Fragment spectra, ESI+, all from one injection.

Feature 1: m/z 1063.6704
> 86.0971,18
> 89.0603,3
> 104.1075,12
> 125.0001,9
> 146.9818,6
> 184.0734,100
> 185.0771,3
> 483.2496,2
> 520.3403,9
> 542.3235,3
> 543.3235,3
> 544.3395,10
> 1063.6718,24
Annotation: Low-mass fragments fit 104.1075 C5H14NO+, 86.0971 C5H12N+. Formula: undetermined. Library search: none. Eluted at 3.0 min.

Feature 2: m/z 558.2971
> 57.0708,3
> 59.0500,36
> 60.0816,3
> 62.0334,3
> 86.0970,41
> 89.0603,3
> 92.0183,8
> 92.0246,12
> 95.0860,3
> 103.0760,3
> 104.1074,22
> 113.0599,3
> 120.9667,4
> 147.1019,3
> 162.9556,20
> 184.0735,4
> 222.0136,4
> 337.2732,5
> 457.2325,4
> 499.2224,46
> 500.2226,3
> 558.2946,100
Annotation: Best ion formula, uncertain: C26H50KNO7P+. A better scan would help confirm this. Eluted at 3.0 min.
Annotated peaks: 558.2946: precursor | 162.9556: C2H5KO4P+ | 147.1019: C7H15O3+ | 113.0599: C6H9O2+ | 104.1074: C5H14NO+ | 103.0760: C5H11O2+ | 95.0860: C7H11+ | 86.0970: C5H12N+ | 60.0816: C3H10N+ | 59.0500: C3H7O+ | 57.0708: C4H9+

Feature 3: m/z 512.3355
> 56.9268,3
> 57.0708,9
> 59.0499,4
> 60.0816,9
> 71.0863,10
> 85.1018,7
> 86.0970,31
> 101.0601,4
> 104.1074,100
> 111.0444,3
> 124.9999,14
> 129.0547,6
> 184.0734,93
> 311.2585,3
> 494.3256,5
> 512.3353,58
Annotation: Tentatively the lipid LPC 16:0;O (C24H50NO8P, [M+H]+). Eluted at 3.0 min.
Annotated peaks: 512.3353: precursor | 494.3256: C24H49NO7P+ loss of H2O | 184.0734: C5H15NO4P+ | 129.0547: C6H9O3+ | 124.9999: C2H6O4P+ | 104.1074: C5H14NO+ | 101.0601: C5H9O2+ | 86.0970: C5H12N+ | 85.1018: C6H13+ | 71.0863: C5H11+ | 60.0816: C3H10N+ | 57.0708: C4H9+

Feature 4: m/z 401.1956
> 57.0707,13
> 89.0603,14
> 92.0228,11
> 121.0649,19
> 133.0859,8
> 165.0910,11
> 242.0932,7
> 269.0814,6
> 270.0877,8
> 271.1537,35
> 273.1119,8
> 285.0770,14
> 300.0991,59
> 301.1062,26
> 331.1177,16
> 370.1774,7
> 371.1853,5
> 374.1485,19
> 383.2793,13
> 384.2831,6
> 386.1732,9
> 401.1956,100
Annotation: Ion formula C23H29O6+; adduct and structure open. Eluted at 3.1 min.

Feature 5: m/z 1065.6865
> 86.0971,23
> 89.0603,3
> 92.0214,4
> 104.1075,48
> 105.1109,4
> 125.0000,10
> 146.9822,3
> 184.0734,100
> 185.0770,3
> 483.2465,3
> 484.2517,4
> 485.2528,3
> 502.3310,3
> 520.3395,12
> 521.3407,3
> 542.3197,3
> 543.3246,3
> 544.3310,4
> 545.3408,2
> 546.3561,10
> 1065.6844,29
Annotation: Low-mass fragments fit 104.1075 C5H14NO+, 86.0971 C5H12N+. Possible markers: 104.1075 (choline). Formula: undetermined. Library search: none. Eluted at 3.3 min.

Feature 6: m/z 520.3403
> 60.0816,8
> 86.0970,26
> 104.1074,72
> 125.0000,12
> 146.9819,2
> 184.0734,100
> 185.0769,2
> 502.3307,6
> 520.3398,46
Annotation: C26H51NO7P+; most likely C26H50NO7P as [M+H]+. No structure assigned. Class: Glycerophospholipids. Eluted at 3.5 min.
Annotated peaks: 520.3398: precursor | 502.3307: C26H49NO6P+ loss of H2O | 184.0734: C5H15NO4P+ | 125.0000: C2H6O4P+ | 104.1074: C5H14NO+ | 86.0970: C5H12N+ | 60.0816: C3H10N+

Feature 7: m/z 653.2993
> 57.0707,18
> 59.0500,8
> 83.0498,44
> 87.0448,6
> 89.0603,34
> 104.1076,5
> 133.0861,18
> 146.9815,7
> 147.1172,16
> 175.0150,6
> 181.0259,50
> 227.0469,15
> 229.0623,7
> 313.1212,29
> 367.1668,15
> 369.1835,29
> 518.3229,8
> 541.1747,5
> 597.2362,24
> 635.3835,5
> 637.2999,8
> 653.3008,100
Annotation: Best ion formula, uncertain: C33H51O9P2+. This ion alone may not settle the call. Eluted at 3.6 min.
Annotated peaks: 653.3008: precursor | 369.1835: C19H30O5P+ | 367.1668: C12H33O8P2+ | 313.1212: C15H22O5P+ | 229.0623: C10H14O4P+ | 227.0469: C10H12O4P+ | 181.0259: C5H10O5P+ | 147.1172: C11H15+ | 87.0448: C4H7O2+ | 83.0498: C5H7O+ | 59.0500: C3H7O+ | 57.0707: C4H9+

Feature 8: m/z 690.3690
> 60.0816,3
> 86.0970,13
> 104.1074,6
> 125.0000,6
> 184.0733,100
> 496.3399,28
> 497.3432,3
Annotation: Low-mass fragments fit 104.1074 C5H14NO+, 86.0970 C5H12N+. Formula: undetermined. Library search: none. Eluted at 3.6 min.

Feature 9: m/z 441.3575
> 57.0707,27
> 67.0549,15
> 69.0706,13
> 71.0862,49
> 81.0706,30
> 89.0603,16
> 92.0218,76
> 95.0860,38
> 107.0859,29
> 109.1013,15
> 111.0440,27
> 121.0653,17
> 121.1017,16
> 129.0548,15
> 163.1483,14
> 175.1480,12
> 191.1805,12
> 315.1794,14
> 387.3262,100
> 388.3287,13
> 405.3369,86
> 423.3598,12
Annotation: Mass differences fit 2 H2O to 405.3369, 3 H2O to 387.3262. Low-mass fragments fit 163.1483 C12H19+, 129.0548 C6H9O3+, 121.1017 C9H13+, 121.0653 C8H9O+, 111.0440 C6H7O2+, 109.1013 C8H13+, 107.0859 C8H11+, 95.0860 C7H11+, 89.0603 C4H9O2+, 81.0706 C6H9+, 71.0862 C5H11+, 67.0549 C5H7+. Possible markers: 89.0603 (polyethylene glycol unit). Formula: undetermined. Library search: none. Eluted at 3.7 min.

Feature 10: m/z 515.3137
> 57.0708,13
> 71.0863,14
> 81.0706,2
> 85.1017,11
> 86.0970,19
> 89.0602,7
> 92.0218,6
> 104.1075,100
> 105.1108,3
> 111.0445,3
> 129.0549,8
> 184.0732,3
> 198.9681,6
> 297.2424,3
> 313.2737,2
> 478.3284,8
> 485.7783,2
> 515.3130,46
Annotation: Low-mass fragments fit 129.0549 C6H9O3+, 104.1075 C5H14NO+, 89.0602 C4H9O2+, 86.0970 C5H12N+, 85.1017 C6H13+. Possible markers: 104.1075 (choline). Formula: undetermined. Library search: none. Eluted at 3.7 min.

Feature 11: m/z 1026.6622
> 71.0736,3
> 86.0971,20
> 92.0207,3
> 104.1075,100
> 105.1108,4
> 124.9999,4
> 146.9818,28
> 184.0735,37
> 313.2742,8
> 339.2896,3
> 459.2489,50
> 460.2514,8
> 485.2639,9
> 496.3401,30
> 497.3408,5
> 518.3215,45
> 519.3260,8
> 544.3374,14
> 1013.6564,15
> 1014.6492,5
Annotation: Low-mass fragments fit 104.1075 C5H14NO+, 86.0971 C5H12N+. Possible markers: 104.1075 (choline). Formula: undetermined. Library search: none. Eluted at 3.8 min.

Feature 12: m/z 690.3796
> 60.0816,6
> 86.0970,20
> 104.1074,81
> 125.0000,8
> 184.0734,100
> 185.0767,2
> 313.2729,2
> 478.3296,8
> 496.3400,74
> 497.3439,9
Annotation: Low-mass fragments fit 104.1074 C5H14NO+, 86.0970 C5H12N+. Possible markers: 104.1074 (choline). Formula: undetermined. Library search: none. Eluted at 3.9 min.

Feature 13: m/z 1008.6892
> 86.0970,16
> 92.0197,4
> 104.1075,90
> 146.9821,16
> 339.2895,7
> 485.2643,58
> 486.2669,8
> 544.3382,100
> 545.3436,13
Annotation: Low-mass fragments fit 104.1075 C5H14NO+, 86.0970 C5H12N+. Possible markers: 104.1075 (choline), 86.0970 (leucine or isoleucine immonium). Formula: undetermined. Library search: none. Eluted at 4.1 min.

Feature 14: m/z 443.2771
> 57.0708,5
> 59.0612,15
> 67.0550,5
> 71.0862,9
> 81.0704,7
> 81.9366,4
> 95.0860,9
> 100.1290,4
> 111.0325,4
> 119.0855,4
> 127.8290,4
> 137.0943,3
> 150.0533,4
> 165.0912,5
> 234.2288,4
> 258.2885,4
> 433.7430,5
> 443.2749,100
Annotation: Low-mass fragments fit 119.0855 C9H11+, 95.0860 C7H11+, 81.0704 C6H9+, 71.0862 C5H11+. Formula: undetermined. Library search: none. Eluted at 4.4 min.

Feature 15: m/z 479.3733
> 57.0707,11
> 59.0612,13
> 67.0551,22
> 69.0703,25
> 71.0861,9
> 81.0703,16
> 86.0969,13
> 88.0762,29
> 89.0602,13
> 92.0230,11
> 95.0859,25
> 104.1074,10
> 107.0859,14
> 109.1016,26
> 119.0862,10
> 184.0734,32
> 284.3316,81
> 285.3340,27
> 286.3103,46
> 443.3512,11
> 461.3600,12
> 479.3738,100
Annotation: Low-mass fragments fit 119.0862 C9H11+, 109.1016 C8H13+, 107.0859 C8H11+, 104.1074 C5H14NO+, 95.0859 C7H11+, 89.0602 C4H9O2+, 88.0762 C4H10NO+, 86.0969 C5H12N+, 81.0703 C6H9+, 71.0861 C5H11+, 69.0703 C5H9+. Possible markers: 89.0602 (polyethylene glycol unit). Formula: undetermined. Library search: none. Eluted at 4.6 min.

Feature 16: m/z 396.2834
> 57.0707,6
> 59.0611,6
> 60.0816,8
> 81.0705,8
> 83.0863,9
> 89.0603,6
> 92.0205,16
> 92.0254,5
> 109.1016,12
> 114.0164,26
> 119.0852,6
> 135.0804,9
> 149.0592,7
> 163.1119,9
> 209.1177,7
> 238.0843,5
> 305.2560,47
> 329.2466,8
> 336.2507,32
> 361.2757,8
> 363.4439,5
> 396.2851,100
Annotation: Low-mass fragments fit 109.1016 C8H13+, 89.0603 C4H9O2+, 83.0863 C6H11+, 81.0705 C6H9+. Formula: undetermined. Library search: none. Eluted at 4.7 min.

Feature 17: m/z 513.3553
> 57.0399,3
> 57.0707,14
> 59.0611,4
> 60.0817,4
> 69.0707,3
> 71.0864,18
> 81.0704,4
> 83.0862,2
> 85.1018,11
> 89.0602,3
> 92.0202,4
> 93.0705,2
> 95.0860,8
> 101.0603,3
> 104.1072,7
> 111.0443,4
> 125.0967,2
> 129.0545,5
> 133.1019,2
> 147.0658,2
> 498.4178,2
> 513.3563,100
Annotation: Low-mass fragments fit 147.0658 C6H11O4+, 133.1019 C10H13+, 125.0967 C8H13O+, 111.0443 C6H7O2+, 104.1072 C5H14NO+, 101.0603 C5H9O2+, 95.0860 C7H11+, 93.0705 C7H9+, 89.0602 C4H9O2+, 85.1018 C6H13+, 83.0862 C6H11+, 81.0704 C6H9+. Possible markers: 104.1072 (choline), 89.0602 (polyethylene glycol unit). Formula: undetermined. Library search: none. Eluted at 4.7 min.

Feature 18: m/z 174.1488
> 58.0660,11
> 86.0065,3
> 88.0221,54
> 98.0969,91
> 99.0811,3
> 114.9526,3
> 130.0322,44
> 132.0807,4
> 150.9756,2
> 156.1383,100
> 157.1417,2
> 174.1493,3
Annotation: Ion formula C9H20NO2+; adduct and structure open. Eluted at 4.8 min.
Annotated peaks: 174.1493: precursor | 156.1383: C9H18NO+ loss of H2O | 98.0969: C6H12N+ loss of C3H8O2 | 58.0660: C3H8N+
Candidates for C9H21NO3 [M+H-H2O]+, with the chance of each: Triisopropanolamine, CC(O)CN(CC(C)O)CC(C)O, p=30% | something else, p=70%

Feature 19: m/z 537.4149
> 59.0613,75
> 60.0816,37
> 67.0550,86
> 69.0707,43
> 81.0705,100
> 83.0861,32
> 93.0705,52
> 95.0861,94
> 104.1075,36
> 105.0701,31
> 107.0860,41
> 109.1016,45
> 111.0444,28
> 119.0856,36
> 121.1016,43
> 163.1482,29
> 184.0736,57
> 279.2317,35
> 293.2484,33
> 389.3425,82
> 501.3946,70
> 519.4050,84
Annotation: Mass differences fit H2O to 519.4050, 2 H2O to 501.3946. Low-mass fragments fit 121.1016 C9H13+, 119.0856 C9H11+, 111.0444 C6H7O2+, 109.1016 C8H13+, 107.0860 C8H11+, 105.0701 C8H9+, 104.1075 C5H14NO+, 95.0861 C7H11+, 93.0705 C7H9+, 83.0861 C6H11+, 81.0705 C6H9+. Possible markers: 104.1075 (choline). Formula: undetermined. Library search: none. Eluted at 4.8 min.

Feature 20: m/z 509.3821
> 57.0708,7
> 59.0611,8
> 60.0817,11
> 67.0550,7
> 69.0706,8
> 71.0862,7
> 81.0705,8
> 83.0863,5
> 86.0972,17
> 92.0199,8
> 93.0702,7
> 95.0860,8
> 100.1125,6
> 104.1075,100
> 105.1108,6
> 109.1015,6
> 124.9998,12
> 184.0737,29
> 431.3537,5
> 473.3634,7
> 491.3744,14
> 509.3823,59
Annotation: Mass differences fit H2O to 491.3744. Low-mass fragments fit 109.1015 C8H13+, 104.1075 C5H14NO+, 100.1125 C6H14N+, 95.0860 C7H11+, 93.0702 C7H9+, 86.0972 C5H12N+, 83.0863 C6H11+, 81.0705 C6H9+, 71.0862 C5H11+, 69.0706 C5H9+. Possible markers: 104.1075 (choline). Formula: undetermined. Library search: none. Eluted at 4.8 min.

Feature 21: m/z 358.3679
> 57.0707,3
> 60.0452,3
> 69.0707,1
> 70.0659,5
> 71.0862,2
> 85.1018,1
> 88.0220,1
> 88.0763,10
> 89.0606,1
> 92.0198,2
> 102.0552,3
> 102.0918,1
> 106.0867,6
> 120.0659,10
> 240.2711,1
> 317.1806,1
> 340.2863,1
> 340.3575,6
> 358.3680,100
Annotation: Ion formula C22H48NO2+; adduct and structure open. Eluted at 4.9 min.
Annotated peaks: 358.3680: precursor | 85.1018: C6H13+ | 71.0862: C5H11+ | 69.0707: C5H9+ | 57.0707: C4H9+

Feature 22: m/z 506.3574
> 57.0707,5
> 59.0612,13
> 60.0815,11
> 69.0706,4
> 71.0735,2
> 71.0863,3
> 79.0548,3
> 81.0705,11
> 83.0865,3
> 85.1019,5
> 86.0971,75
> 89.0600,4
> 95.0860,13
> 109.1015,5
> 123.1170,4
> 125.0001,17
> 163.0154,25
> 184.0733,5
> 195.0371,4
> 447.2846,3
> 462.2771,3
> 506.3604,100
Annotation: Low-mass fragments fit 123.1170 C9H15+, 109.1015 C8H13+, 95.0860 C7H11+, 89.0600 C4H9O2+, 86.0971 C5H12N+, 85.1019 C6H13+, 81.0705 C6H9+, 69.0706 C5H9+, 60.0815 C3H10N+. Formula: undetermined. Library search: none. Eluted at 5.1 min.

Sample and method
Organism or sample type: Homo sapiens
Mass spectrometer: Q-Exactive MS
Study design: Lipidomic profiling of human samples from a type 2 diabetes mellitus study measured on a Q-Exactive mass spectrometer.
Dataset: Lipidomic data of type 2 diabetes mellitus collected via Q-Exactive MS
